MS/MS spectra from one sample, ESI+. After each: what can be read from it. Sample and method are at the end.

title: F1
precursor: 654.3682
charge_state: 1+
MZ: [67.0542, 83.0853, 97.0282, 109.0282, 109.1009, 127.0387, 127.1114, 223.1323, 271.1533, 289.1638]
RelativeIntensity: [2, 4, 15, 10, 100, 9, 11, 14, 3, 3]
ion: [null, "C6H11+", "C5H5O2+", "C6H5O2+", "C8H13+", "C6H7O3+", "C8H15O+", "C13H19O3+", null, null]
Annotation: [M+NH4]+ of C30H52O14; a weak lead is CCC(C)CCCC(=O)OC1C(OC2(CO)OC(COC(C)=O)C(O)C2O)OC(CO)C(O)C1OC(=O)CCCC(C)CC or something close to it. Likely class: Saccharolipids. (p = 0.52). Observed at 10.3 min.
Chance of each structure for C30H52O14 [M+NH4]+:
  0.13 CCC(C)CCCC(=O)OC1C(OC2(CO)OC(COC(C)=O)C(O)C2O)OC(CO)C(O)C1OC(=O)CCCC(C)CC
  0.87 other

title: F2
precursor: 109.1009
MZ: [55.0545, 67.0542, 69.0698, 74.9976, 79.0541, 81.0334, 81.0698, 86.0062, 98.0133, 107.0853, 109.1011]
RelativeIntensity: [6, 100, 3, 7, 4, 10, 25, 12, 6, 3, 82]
ion: ["C4H7+", "C5H7+", null, null, "C6H7+", null, "C6H9+", null, null, null, "precursor"]
Annotation: Ion formula probably C8H13+. (p = 0.63). Observed at 10.3 min.

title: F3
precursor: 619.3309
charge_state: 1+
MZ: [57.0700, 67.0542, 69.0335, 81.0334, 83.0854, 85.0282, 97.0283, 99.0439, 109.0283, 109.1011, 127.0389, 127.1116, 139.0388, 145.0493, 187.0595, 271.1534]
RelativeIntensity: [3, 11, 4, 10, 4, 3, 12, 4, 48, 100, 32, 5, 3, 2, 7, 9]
ion: [null, "C5H7+", "C4H5O+", "C5H5O+", null, null, "C5H5O2+", null, "C6H5O2+", "C8H13+", "C6H7O3+", "C8H15O+", null, null, "C8H11O5+", "C14H23O5+"]
Annotation: [M+H-H2O]+ of C30H52O14; a weak lead is CCC(C)CCCC(=O)OC1C(OC2(CO)OC(COC(C)=O)C(O)C2O)OC(CO)C(O)C1OC(=O)CCCC(C)CC or something close to it. Likely class: Saccharolipids. (p = 0.52). Observed at 10.4 min.

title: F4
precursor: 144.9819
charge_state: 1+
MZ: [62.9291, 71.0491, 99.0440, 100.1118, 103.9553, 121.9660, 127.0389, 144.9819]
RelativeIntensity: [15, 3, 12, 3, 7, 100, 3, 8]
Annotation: Reads as inorganic or metal-containing ion. (p = 0.80). Observed at 10.4 min.

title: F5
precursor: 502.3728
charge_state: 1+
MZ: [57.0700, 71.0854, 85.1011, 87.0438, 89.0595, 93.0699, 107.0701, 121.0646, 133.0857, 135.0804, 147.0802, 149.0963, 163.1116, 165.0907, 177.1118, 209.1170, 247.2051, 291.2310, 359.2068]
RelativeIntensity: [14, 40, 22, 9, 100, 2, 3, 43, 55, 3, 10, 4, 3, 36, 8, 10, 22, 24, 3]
ion: ["C4H9+", "C5H11+", "C6H13+", "C4H7O2+", null, null, null, "C8H9O+", null, null, "C10H11O+", "C10H13O+", null, "C10H13O2+", null, "C12H17O3+", "C17H27O+", null, null]
Annotation: [M+NH4]+ of C27H48O7; a weak lead is CCCCCCCCCc1ccc(OCCOCCOCCOCCOCCOCCO)cc1 or something close to it. Likely class: Benzene and substituted derivatives. (p = 0.51). Observed at 10.6 min.
Chance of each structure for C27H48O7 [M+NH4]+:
  0.21 CCCCCCC(C)(C)c1ccc(OCCOCCOCCOCCOCCOCCO)cc1
  0.14 CCCCCCCCCc1ccc(OCCOCCOCCOCCOCCOCCO)cc1
  0.65 other

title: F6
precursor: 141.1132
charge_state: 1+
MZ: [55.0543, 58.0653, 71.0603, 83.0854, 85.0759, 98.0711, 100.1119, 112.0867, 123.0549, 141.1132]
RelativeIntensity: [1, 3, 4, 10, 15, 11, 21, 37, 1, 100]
ion: [null, "C3H8N+", "C3H7N2+", null, "C4H9N2+", "C4H8N3+", null, "C5H10N3+", null, "precursor"]
Annotation: [M+H]+ of C6H12N4, probably Methenamine, C1N2CN3CN1CN(C2)C3. Likely class: Diazinanes. (p = 0.87). Observed at 10.6 min.
Chance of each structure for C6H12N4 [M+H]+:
  0.87 Methenamine, C1N2CN3CN1CN(C2)C3
  0.13 other

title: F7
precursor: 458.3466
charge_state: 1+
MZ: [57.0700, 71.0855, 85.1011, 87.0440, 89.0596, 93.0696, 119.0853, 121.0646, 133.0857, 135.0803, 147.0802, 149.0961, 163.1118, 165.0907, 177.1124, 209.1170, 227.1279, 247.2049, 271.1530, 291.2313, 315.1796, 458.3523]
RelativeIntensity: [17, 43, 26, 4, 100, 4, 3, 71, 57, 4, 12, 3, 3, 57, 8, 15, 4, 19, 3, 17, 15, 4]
ion: ["C4H9+", "C5H11+", "C6H13+", null, null, null, null, "C8H9O+", null, null, "C10H11O+", null, null, "C10H13O2+", null, "C12H17O3+", null, "C17H27O+", null, null, "C16H27O6+", "precursor"]
Annotation: [M+NH4]+ of C25H44O6; a weak lead is CCCCCCCCCc1ccc(OCCOCCOCCOCCOCCO)cc1 or something close to it. Likely class: Benzene and substituted derivatives. (p = 0.51). Observed at 10.6 min.
Chance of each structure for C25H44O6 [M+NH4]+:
  0.17 CCCCCCCCCc1ccc(OCCOCCOCCOCCOCCO)cc1
  0.13 CCCCCCC(C)(C)c1ccc(OCCOCCOCCOCCOCCO)cc1
  0.70 other

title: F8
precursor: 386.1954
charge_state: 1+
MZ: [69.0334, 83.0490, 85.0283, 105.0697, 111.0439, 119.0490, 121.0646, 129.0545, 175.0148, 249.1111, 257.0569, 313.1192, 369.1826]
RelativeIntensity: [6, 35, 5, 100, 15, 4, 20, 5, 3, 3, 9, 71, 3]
ion: ["C4H5O+", "C5H7O+", "C4H5O2+", "C8H9+", "C6H7O2+", "C8H7O+", "C8H9O+", "C6H9O3+", null, null, null, null, null]
Annotation: C22H28NO5+; most likely C22H24O5 as [M+NH4]+. No structure assigned. (p = 0.86). Observed at 10.6 min.

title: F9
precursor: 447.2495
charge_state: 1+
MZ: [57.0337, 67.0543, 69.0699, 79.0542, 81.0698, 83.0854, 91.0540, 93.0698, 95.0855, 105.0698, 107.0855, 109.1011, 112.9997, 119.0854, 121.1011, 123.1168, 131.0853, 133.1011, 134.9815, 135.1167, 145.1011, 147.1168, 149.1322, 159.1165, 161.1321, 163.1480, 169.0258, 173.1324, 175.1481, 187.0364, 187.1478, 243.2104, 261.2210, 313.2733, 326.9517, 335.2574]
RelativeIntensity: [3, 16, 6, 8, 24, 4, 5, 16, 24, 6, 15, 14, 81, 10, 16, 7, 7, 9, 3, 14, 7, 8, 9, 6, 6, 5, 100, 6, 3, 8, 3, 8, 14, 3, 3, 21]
ion: [null, "C5H7+", "C5H9+", "C6H7+", "C6H9+", "C6H11+", "C7H7+", "C7H9+", "C7H11+", "C8H9+", "C8H11+", "C8H13+", "CH6O4P+", "C9H11+", "C9H13+", "C9H15+", "C10H11+", "C10H13+", null, "C10H15+", "C11H13+", "C11H15+", "C11H17+", "C12H15+", "C12H17+", "C12H19+", "C4H10O5P+", "C13H17+", null, "C4H12O6P+", null, "C18H27+", "C18H29O+", null, null, "C21H35O3+"]
Annotation: Ion formula probably C22H40O7P+. (p = 0.58). Observed at 10.6 min.
Chance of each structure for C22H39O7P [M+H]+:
  0.15 CCC=CCC=CCC=CCCCCCCCC(=O)OCC(O)COP(=O)(O)OC (in silico)
  0.85 other

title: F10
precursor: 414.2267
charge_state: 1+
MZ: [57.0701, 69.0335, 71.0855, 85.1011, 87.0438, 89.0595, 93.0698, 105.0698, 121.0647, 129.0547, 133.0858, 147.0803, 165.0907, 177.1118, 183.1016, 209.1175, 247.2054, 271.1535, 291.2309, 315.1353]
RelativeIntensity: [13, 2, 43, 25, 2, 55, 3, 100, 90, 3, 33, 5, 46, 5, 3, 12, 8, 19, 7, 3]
ion: ["C4H9+", null, "C5H11+", "C6H13+", null, null, null, "C8H9+", "C8H9O+", null, null, "C10H11O+", "C10H13O2+", null, null, "C12H17O3+", "C17H27O+", "C14H23O5+", null, null]
Annotation: Ion formula probably C24H32NO5+. (p = 0.64). Observed at 10.6 min.

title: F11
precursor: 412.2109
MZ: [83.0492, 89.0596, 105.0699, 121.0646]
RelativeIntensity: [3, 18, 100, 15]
ion: [null, null, "C8H9+", "C8H9O+"]
Annotation: Ion formula probably C24H30NO5+. (p = 0.87). Observed at 10.6 min.

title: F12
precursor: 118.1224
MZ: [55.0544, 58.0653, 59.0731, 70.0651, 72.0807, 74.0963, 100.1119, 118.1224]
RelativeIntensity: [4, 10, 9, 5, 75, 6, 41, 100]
ion: ["C4H7+", "C3H8N+", null, "C4H8N+", "C4H10N+", "C4H12N+", "C6H14N+", "precursor"]
Annotation: [M+H]+ of C6H15NO; a weak lead is N,N-Diethylethanolamine, CCN(CC)CCO or something close to it. Likely class: Organonitrogen compounds. (p = 0.69). Observed at 10.7 min.
Chance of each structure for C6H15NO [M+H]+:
  0.42 N,N-Diethylethanolamine, CCN(CC)CCO
  0.58 other

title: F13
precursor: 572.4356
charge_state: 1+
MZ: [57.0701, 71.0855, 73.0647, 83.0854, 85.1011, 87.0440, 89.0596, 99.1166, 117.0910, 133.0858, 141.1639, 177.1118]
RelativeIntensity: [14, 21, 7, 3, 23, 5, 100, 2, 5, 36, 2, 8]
ion: ["C4H9+", "C5H11+", "C4H9O+", null, "C6H13+", "C4H7O2+", "C4H9O2+", null, "C6H13O2+", "C6H13O3+", null, "C8H17O4+"]
Annotation: [M+NH4]+ of C28H58O10; a weak lead is CCCCCCCCCCOCCOCCOCCOCCOCCOCCOCCOCCOCCO or something close to it. Likely class: Organooxygen compounds. (p = 0.54). Observed at 10.8 min.
Chance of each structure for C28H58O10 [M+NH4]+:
  0.54 CCCCCCCCCCOCCOCCOCCOCCOCCOCCOCCOCCOCCO
  0.04 CC(C)CCCCCCCOCCOCCOCCOCCOCCOCCOCCOCCOCCO
  0.42 other

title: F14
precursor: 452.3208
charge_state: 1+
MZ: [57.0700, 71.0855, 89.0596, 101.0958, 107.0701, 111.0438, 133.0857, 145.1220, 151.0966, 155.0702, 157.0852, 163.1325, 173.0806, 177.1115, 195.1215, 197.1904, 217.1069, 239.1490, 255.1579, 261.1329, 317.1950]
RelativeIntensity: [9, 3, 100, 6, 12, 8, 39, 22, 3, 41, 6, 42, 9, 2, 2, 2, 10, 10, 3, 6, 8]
ion: ["C4H9+ (piece *CCCC)", null, "C4H9O2+", "C6H13O+ (piece *CCOCCCC)", "C4H11O3+", "C6H7O2+", "C6H13O3+", "C8H17O2+ (piece *CCOCCOCCCC)", null, "C8H11O3+", "C8H13O3+", "C8H19O3+ (piece *OCCOCCOCCCC)", "C8H13O4+", null, null, null, "C10H17O5+", "C10H23O6+", null, null, null]
Annotation: [M+NH4]+ of C22H42O8, probably Bis[2-(2-butoxyethoxy)ethyl] hexandioate, CCCCOCCOCCOC(=O)CCCCC(=O)OCCOCCOCCCC. (p = 0.72). Observed at 10.8 min.
Chance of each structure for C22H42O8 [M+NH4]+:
  0.72 Bis[2-(2-butoxyethoxy)ethyl] hexandioate, CCCCOCCOCCOC(=O)CCCCC(=O)OCCOCCOCCCC
  0.28 other

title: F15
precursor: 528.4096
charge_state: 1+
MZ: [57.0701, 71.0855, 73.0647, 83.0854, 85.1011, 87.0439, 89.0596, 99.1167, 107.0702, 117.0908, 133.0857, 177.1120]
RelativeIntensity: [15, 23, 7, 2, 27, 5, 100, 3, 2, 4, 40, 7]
ion: ["C4H9+", "C5H11+", "C4H9O+", null, "C6H13+", "C4H7O2+", "C4H9O2+", null, null, "C6H13O2+", "C6H13O3+", "C8H17O4+"]
Annotation: [M+NH4]+ of C26H54O9; probably CCCCCCCCCCOCCOCCOCCOCCOCCOCCOCCOCCO or a near isomer. Likely class: Organooxygen compounds. (p = 0.71). Observed at 10.8 min.
Chance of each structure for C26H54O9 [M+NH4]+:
  0.71 CCCCCCCCCCOCCOCCOCCOCCOCCOCCOCCOCCO
  0.29 other

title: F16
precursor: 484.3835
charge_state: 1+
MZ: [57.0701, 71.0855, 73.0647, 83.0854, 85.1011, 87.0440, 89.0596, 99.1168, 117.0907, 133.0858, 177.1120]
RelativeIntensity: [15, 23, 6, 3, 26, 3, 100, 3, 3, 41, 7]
ion: ["C4H9+", "C5H11+", "C4H9O+", null, "C6H13+", null, "C4H9O2+", null, null, "C6H13O3+", "C8H17O4+"]
Annotation: [M+NH4]+ of C24H50O8; a weak lead is CCCCCCCCCCOCCOCCOCCOCCOCCOCCOCCO or something close to it. Likely class: Organooxygen compounds. (p = 0.67). Observed at 10.8 min.
Chance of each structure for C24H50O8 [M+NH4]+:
  0.67 CCCCCCCCCCOCCOCCOCCOCCOCCOCCOCCO
  0.33 other

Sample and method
Organism: Nicotiana benthamiana
Acquired on: Q Exactive
Preparation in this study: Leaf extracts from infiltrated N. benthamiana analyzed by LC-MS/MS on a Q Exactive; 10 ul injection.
Genotype: expressing PmSPS2
Treatment: no labeled substrate
Material: leaf
Study: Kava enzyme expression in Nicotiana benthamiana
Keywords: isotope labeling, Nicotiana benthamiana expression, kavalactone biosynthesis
